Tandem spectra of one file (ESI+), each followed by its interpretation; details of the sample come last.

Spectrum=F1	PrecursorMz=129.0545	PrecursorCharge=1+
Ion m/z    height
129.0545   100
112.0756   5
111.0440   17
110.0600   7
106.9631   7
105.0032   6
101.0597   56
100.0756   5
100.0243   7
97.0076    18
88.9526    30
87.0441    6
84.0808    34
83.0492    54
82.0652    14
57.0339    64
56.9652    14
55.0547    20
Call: Neutral losses: H2O to 111.0440, CO to 101.0597, CH2O2 to 83.0492, C2H2O3 to 55.0547. By mass alone: 87.0441 C4H7O2+, 83.0492 C5H7O+, 57.0339 C3H5O+, 55.0547 C4H7+. Eluted at 56 s.

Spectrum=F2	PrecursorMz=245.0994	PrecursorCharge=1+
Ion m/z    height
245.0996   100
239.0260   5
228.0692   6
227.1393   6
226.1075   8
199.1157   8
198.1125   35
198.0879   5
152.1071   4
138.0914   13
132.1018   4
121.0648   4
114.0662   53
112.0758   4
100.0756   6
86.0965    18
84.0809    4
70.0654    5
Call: By mass alone: 152.1071 C9H14NO+, 138.0914 C8H12NO+, 121.0648 C8H9O+, 112.0758 C6H10NO+, 86.0965 C5H12N+, 84.0809 C5H10N+, 70.0654 C4H8N+. Often a marker: 86.0965 (leucine or isoleucine immonium); isomers are possible. Eluted at 56 s.

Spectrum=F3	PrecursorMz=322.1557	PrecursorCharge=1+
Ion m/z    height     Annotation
322.1547   17         C16H24N3O2S+ (precursor)
305.1453   3
304.1441   32
303.1407   100        C16H21N3OS+•
277.0952   9
263.1363   3
207.0545   2
Call: Best ion formula, uncertain: C16H24N3O2S+. This scan alone may not settle the call. Eluted at 56 s.
Ranked candidates for C16H23N3O2S [M+H]+: CCCCOCC(O)CCc1n[nH]c(=S)n1-c1ccccc1, p=24%; other, p=76%

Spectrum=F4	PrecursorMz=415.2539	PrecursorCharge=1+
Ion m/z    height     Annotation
215.1390   8          C10H19N2O3+
203.1024   20         C8H15N2O4+
187.1077   11         C8H15N2O3+
177.1122   13         C8H17O4+
133.0859   58
118.0862   7          C5H12NO2+
114.0663   12         C4H8N3O+
111.0442   13         C6H7O2+
110.0712   6          C5H8N3+
103.0389   7          C4H7O3+
101.0597   7          C5H9O2+
89.0597    100        C4H9O2+
87.0440    11         C4H7O2+
86.0964    20         C5H12N+
84.0808    8          C5H10N+
73.0287    9          C3H5O2+
72.0810    16         C4H10N+
70.0654    42         C4H8N+
Call: C19H35N4O6+; most likely C19H34N4O6 as [M+H]+. No structure assigned. This scan alone may not settle the call. Eluted at 56 s.

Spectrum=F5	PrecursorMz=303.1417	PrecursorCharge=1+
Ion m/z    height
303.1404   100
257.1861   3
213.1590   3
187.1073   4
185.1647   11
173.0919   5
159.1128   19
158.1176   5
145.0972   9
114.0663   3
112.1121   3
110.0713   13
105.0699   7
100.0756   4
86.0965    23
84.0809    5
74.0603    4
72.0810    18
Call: By mass alone: 173.0919 C7H13N2O3+, 159.1128 C7H15N2O2+, 158.1176 C8H16NO2+, 145.0972 C6H13N2O2+, 112.1121 C7H14N+, 105.0699 C8H9+, 86.0965 C5H12N+, 84.0809 C5H10N+, 74.0603 C3H8NO+, 72.0810 C4H10N+. Often a marker: 86.0965 (leucine or isoleucine immonium), 84.0809 (lysine or pipecolate immonium); isomers are possible. Eluted at 57 s.

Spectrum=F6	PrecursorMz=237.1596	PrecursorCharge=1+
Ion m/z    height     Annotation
237.1596   100        C13H21N2O2+ (precursor)
220.0947   7
213.9226   4
195.1489   2          C11H19N2O+
192.1016   11         C11H14NO2+
166.0862   26         C9H12NO2+
164.1069   3          C10H14NO+
151.1229   5          C9H15N2+
142.0497   3
137.1073   37         C8H13N2+
121.0647   2          C8H9O+
120.0807   26         C8H10N+
101.0597   27         C5H9O2+
87.0441    9          C4H7O2+
86.0965    3          C5H12N+
83.0492    6          C5H7O+
59.0496    3          C3H7O+
55.0547    14         C4H7+
Call: Best ion formula, uncertain: C13H21N2O2+. Eluted at 59 s.

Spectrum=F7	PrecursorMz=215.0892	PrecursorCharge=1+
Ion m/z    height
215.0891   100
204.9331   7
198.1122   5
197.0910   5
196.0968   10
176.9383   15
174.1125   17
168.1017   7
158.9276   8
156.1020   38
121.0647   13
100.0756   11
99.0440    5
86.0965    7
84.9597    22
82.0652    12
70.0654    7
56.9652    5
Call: By mass alone: 82.0652 C5H8N+, 70.0654 C4H8N+. Often a marker: 70.0654 (proline immonium); isomers are possible. Eluted at 59 s.

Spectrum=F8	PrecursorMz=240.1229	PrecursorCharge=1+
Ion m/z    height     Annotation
240.1216   91         C12H18NO4+ (precursor)
223.1153   8
222.1077   17
195.1239   10
140.0706   34         C7H10NO2+
133.0859   38
126.0549   12         C6H8NO2+
117.0546   52         C5H9O3+
108.0443   8          C6H6NO+
101.0597   18         C5H9O2+
90.0629    6
89.0597    100        C4H9O2+
87.0441    11         C4H7O2+
84.9597    6
82.0653    6          C5H8N+
73.0287    7          C3H5O2+
59.0496    14         C3H7O+
55.0547    12         C4H7+
Call: C12H18NO4+; most likely C12H17NO4 as [M+H]+. No structure assigned. This scan alone may not settle the call. Eluted at 59 s.

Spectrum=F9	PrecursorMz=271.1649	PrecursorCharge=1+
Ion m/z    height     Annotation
271.1653   100        C13H23N2O4+ (precursor)
192.9107   5
154.0863   6          C8H12NO2+
144.1020   4          C7H14NO2+
136.0756   6          C8H10NO+
133.0858   5
131.0701   4          C6H11O3+
126.0913   4          C7H12NO+
114.0661   4
110.0713   5
103.0389   11         C4H7O3+
101.0597   5          C5H9O2+
89.0596    7          C4H9O2+
87.0441    20         C4H7O2+
86.0965    4          C5H12N+
84.9598    6
84.0809    5          C5H10N+
70.0654    7          C4H8N+
Call: Best ion formula, uncertain: C13H23N2O4+. Eluted at 59 s.

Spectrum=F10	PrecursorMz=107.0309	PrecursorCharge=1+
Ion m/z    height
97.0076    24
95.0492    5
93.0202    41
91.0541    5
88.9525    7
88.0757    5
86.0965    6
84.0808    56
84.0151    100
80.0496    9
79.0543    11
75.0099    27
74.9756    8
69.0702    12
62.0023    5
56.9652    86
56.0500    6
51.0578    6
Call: No annotation. Eluted at 60 s.

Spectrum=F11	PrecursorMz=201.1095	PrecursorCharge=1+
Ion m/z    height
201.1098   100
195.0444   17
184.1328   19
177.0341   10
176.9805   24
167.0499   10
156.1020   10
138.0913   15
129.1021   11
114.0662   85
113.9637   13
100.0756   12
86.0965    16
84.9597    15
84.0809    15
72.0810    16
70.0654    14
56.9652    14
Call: By mass alone: 156.1020 C8H14NO2+, 84.0809 C5H10N+, 72.0810 C4H10N+, 70.0654 C4H8N+. Often a marker: 84.0809 (lysine or pipecolate immonium), 70.0654 (proline immonium); isomers are possible. Eluted at 61 s.

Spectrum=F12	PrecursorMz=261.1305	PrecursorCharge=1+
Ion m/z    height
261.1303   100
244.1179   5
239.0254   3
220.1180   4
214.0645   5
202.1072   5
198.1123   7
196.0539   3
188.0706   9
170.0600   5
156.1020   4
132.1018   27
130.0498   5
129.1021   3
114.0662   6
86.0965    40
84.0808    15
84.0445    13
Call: By mass alone: 156.1020 C8H14NO2+, 86.0965 C5H12N+, 84.0808 C5H10N+, 84.0445 C4H6NO+. Often a marker: 86.0965 (leucine or isoleucine immonium), 84.0808 (lysine or pipecolate immonium), 84.0445 (glutamate or glutamine fragment); isomers are possible. Eluted at 61 s.

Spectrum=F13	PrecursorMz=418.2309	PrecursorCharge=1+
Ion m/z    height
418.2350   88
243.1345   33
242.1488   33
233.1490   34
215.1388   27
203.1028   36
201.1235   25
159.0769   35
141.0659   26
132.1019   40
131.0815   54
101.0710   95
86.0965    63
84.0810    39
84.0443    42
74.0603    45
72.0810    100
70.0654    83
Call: By mass alone: 141.0659 C6H9N2O2+, 132.1019 C6H14NO2+, 131.0815 C5H11N2O2+, 101.0710 C4H9N2O+, 86.0965 C5H12N+, 84.0810 C5H10N+, 84.0443 C4H6NO+, 74.0603 C3H8NO+, 72.0810 C4H10N+, 70.0654 C4H8N+. Often a marker: 86.0965 (leucine or isoleucine immonium), 84.0810 (lysine or pipecolate immonium), 84.0443 (glutamate or glutamine fragment); isomers are possible. Formula candidates: C22H32N3O5+ 0.20. Eluted at 61 s.

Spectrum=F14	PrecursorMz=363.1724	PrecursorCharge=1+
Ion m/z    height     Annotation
309.1796   5
304.1440   6
303.1407   100        C18H23O2S+
231.0961   3
203.1023   7
186.1243   8
140.0703   5          C7H10NO2+
132.1019   5          C6H14NO2+
129.1015   3
102.0913   6          C5H12NO+
101.0590   3
86.0965    10         C5H12N+
84.0809    5          C5H10N+
84.0442    3
74.0602    5          C3H8NO+
72.0810    9          C4H10N+
70.0655    6          C4H8N+
55.0545    3
Call: Best ion formula, uncertain: C19H27N2O3S+. Eluted at 61 s.

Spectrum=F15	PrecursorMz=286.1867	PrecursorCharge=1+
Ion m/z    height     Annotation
244.9360   4
237.1334   4          C10H21O6+
219.1229   17         C10H19O5+
204.1022   4
176.1069   5
169.1335   4
163.0965   5
155.0817   4
151.0966   4
133.0858   5
131.0703   20         C6H11O3+
127.0865   8
100.0757   4
89.0597    10         C4H9O2+
87.0441    100        C4H7O2+
86.0965    5
70.0654    10
59.0496    4          C3H7O+
Call: C11H28NO7+; most likely C11H24O7 as [M+NH4]+. No structure assigned. Eluted at 62 s.
Ranked candidates for C11H24O7 [M+NH4]+: COC(O)COCCOCCOCCOCCO, p=23%; other, p=77%

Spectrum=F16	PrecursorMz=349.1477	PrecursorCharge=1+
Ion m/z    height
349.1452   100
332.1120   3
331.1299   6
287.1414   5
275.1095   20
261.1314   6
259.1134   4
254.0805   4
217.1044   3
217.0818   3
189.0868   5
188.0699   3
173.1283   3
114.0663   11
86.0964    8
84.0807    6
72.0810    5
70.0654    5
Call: By mass alone: 86.0964 C5H12N+, 84.0807 C5H10N+, 72.0810 C4H10N+, 70.0654 C4H8N+. Often a marker: 86.0964 (leucine or isoleucine immonium), 84.0807 (lysine or pipecolate immonium), 70.0654 (proline immonium); isomers are possible. Eluted at 63 s.

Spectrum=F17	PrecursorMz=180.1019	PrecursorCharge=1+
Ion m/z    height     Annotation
180.1015   33         C10H14NO2+ (precursor)
174.9849   100
162.0912   7          C10H12NO+
157.0206   7
156.9744   7
152.0706   35         C8H10NO2+
134.0600   22         C8H8NO+
111.9683   8
108.0443   44         C6H6NO+
106.0651   10         C7H8N+
101.0596   7          C5H9O2+
86.0965    9
84.9597    8
84.0808    11         C5H10N+
80.0496    18         C5H6N+
70.0654    10         C4H8N+
56.9652    16
55.0547    7          C4H7+
Call: C10H14NO2+; most likely C10H13NO2 as [M+H]+. No structure assigned. Eluted at 63 s.
Ranked candidates for C10H13NO2 [M+H]+: phenacetin, CCOc1ccc(NC(C)=O)cc1, p=13%; other, p=87%

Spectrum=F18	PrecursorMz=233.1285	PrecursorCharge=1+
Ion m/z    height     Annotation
233.1284   41         C13H17N2O2+ (precursor)
204.9333   7
188.0705   75         C11H10NO2+
186.1488   8
176.9383   6
146.0600   32         C9H8NO+
144.0809   5          C10H10N+
133.0760   10
132.1018   8
126.0913   8          C7H12NO+
102.0549   100        C4H8NO2+
101.0597   7          C5H9O2+
100.0756   7          C5H10NO+
86.0965    11         C5H12N+
84.9598    13
74.0602    22         C3H8NO+
73.0843    14
72.0810    28         C4H10N+
Call: [M+H]+ of C13H16N2O2, probably 2-(dimethylamino)-3-(1H-indol-3-yl)propanoic acid, CN(C)C(Cc1c[nH]c2ccccc12)C(=O)O. Class: Indoles and derivatives. Eluted at 64 s.
Ranked candidates for C13H16N2O2 [M+H]+: 2-(dimethylamino)-3-(1H-indol-3-yl)propanoic acid, CN(C)C(Cc1c[nH]c2ccccc12)C(=O)O, p=71%; other, p=29%

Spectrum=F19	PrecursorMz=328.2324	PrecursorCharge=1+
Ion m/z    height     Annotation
297.1539   9
283.1745   53         C12H27O7+
210.1121   10
177.1121   19         C8H17O4+
147.0651   6          C6H11O4+
140.0816   13
133.0858   53
131.0703   6          C6H11O3+
114.0662   5
110.0713   6
103.0389   44         C4H7O3+
101.0597   5          C5H9O2+
99.0440    6          C5H7O2+
89.0597    100        C4H9O2+
87.0441    13         C4H7O2+
86.0964    5
84.0809    5
70.0654    6
Call: C14H34NO7+; most likely C14H30O7 as [M+NH4]+. No structure assigned. Class: Organooxygen compounds. Eluted at 64 s.
Ranked candidates for C14H30O7 [M+NH4]+: CCOCCOCCOCCOCCOCCOCCO, p=38%; CCC(O)COCCOCCOCCOCCOCCO, p=4%; other, p=58%

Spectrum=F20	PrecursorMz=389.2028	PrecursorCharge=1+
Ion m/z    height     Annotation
389.2039   100        C16H29N4O7+ (precursor)
371.1905   3          C16H27N4O6+
299.1705   5          C13H23N4O4+
258.1082   4          C10H16N3O5+
212.1030   3          C9H14N3O3+
188.0918   6          C8H14NO4+
152.0704   3          C8H10NO2+
146.0923   6          C5H12N3O2+
133.0858   7
132.1019   10         C6H14NO2+
129.1021   7          C6H13N2O+
89.0597    14         C4H9O2+
87.0441    4          C4H7O2+
86.0965    13         C5H12N+
84.0809    8          C5H10N+
84.0444    6          C4H6NO+
72.0810    6          C4H10N+
70.0654    3          C4H8N+
Call: Best ion formula, uncertain: C16H29N4O7+. Eluted at 64 s.
Ranked candidates for C16H28N4O7 [M+H]+: Gln-Glu-Ile, CCC(C)C(NC(=O)C(CCC(=O)O)NC(=O)C(N)CCC(N)=O)C(=O)O, p=7%; Glu-Gln-Ile, CCC(C)C(NC(=O)C(CCC(N)=O)NC(=O)C(N)CCC(=O)O)C(=O)O, p=4%; other, p=89%

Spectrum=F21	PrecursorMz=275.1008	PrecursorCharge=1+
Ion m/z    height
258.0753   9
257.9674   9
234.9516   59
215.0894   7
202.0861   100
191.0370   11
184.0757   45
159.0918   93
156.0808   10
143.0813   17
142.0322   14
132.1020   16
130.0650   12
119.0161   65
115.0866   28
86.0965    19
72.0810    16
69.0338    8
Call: By mass alone: 159.0918 C10H11N2+, 156.0808 C11H10N+, 143.0813 C6H11N2O2+, 132.1020 C6H14NO2+, 130.0650 C9H8N+, 115.0866 C5H11N2O+, 86.0965 C5H12N+, 72.0810 C4H10N+, 69.0338 C4H5O+. Often a marker: 159.0918 (tryptophan immonium); isomers are possible. Eluted at 65 s.

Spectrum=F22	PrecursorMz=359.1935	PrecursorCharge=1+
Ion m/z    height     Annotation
359.1929   100        C15H27N4O6+ (precursor)
341.1799   3          C15H25N4O5+
216.1237   5          C10H18NO4+
146.0925   4          C5H12N3O2+
133.0859   3
116.0708   5          C5H10NO2+
114.0664   5          C4H8N3O+
112.0757   4          C6H10NO+
103.0388   5          C4H7O3+
101.0597   4          C5H9O2+
100.0756   3          C5H10NO+
89.0598    5          C4H9O2+
87.0441    7          C4H7O2+
86.0965    15         C5H12N+
84.0807    4          C5H10N+
84.0445    3          C4H6NO+
72.0810    7          C4H10N+
70.0654    10         C4H8N+
Call: Best ion formula, uncertain: C15H27N4O6+. This spectrum alone may not be enough to confirm it. Eluted at 65 s.

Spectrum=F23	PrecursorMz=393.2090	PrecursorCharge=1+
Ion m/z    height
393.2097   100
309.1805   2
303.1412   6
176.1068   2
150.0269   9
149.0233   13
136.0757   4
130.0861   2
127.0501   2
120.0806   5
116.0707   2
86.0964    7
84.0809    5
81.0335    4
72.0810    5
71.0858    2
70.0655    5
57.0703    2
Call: By mass alone: 136.0757 C8H10NO+, 127.0501 C5H7N2O2+, 120.0806 C8H10N+, 116.0707 C5H10NO2+, 86.0964 C5H12N+, 84.0809 C5H10N+, 81.0335 C5H5O+, 72.0810 C4H10N+, 71.0858 C5H11+, 70.0655 C4H8N+, 57.0703 C4H9+. Often a marker: 136.0757 (tyrosine immonium), 120.0806 (phenylalanine immonium), 86.0964 (leucine or isoleucine immonium); isomers are possible. Eluted at 65 s.

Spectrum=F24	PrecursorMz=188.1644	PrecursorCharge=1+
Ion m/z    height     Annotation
188.1643   100        C10H22NO2+ (precursor)
170.0599   14
146.0805   17
146.0600   63
145.1335   10
144.0807   13
142.1590   77         C9H20N+
128.1069   10         C7H14NO+
118.0861   8          C5H12NO2+
118.0650   16
101.0597   34         C5H9O2+
100.0756   25         C5H10NO+
86.0965    41         C5H12N+
84.9598    9
72.0810    12         C4H10N+
71.0858    8          C5H11+
56.9652    9
55.0547    9          C4H7+
Call: C10H22NO2+; most likely C10H21NO2 as [M+H]+. No structure assigned. Eluted at 66 s.

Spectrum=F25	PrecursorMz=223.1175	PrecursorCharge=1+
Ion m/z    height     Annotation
204.0771   7
199.9965   10
176.9807   11
136.0757   8
134.0600   6
124.0757   30
122.0964   10
120.0808   7
117.0546   100        C5H9O3+
101.0597   16         C5H9O2+
89.0597    12         C4H9O2+
87.0441    11         C4H7O2+
86.0964    6
84.9597    6
83.0492    5          C5H7O+
59.0496    37         C3H7O+
56.9652    7
55.0547    10         C4H7+
Call: C9H19O6+; most likely C9H18O6 as [M+H]+. No structure assigned. This scan alone may not settle the call. Eluted at 66 s.
Ranked candidates for C9H18O6 [M+H]+: methyl 2-[2-[2-(2-hydroxyethoxy)ethoxy]ethoxy]acetate, COC(=O)COCCOCCOCCO, p=9%; 2-[2-(2-hydroxyethoxy)ethoxy]ethyl 2-methoxyacetate, COCC(=O)OCCOCCOCCO, p=4%; other, p=87%

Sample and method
Species: Homo sapiens
MS platform: Q Exactive
Study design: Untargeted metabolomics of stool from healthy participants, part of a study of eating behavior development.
Sample: clinical group: healthy; method: C18 RP-UHPLC, Q Exactive, positive mode; extract: ethanol-water (9:1); material: stool
Dataset: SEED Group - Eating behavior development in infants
Tags: Metabolomics
